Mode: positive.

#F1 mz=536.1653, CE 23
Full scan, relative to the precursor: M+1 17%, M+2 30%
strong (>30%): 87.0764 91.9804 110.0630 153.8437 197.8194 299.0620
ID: Reads as siloxane background ion. This scan alone may not settle the call. Confidence 0.93. Observed at 29.3 min.

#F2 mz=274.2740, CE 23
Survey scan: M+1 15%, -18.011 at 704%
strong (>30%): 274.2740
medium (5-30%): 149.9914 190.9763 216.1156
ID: Ion formula probably C16H36NO2+. Observed at 29.3 min.

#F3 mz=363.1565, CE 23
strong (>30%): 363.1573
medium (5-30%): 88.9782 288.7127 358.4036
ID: Ion formula probably C21H24NaO4+. This ion alone may not settle the call. Observed at 29.3 min.

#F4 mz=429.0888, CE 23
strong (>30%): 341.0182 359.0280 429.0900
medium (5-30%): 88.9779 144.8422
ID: Reads as siloxane background ion. This scan alone may not settle the call. Confidence 0.93. The spectrum may be mixed. Observed at 29.3 min.

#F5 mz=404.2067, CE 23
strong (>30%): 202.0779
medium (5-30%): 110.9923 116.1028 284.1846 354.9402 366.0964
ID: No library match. Candidate ion formulas, none certain: C22H30NO6+ (44% of fragment height). Observed at 29.3 min.

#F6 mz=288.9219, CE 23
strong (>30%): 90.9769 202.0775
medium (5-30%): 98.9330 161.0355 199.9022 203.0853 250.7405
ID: Reads as inorganic or metal-containing ion. This scan alone may not settle the call. Confidence 0.78. Observed at 29.3 min.

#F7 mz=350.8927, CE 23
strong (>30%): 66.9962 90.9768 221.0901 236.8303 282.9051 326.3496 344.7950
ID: Reads as inorganic or metal-containing ion. Confidence 0.65. Observed at 29.3 min.

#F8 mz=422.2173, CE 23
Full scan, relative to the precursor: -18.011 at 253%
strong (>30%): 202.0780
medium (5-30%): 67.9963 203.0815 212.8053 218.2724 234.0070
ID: Ion formula probably C22H32NO7+. This scan alone may not settle the call. Confidence 0.70. Observed at 29.3 min.
Annotated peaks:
202.0780 = C16H10+•

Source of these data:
Species: Homo sapiens
Mass spectrometer: Thermo Orbitrap Exploris 240
Material: cultured fibroblast cells
Treatment: mock infection
Strain: HFF-hTERT fibroblasts
Time: 24 hours post infection
This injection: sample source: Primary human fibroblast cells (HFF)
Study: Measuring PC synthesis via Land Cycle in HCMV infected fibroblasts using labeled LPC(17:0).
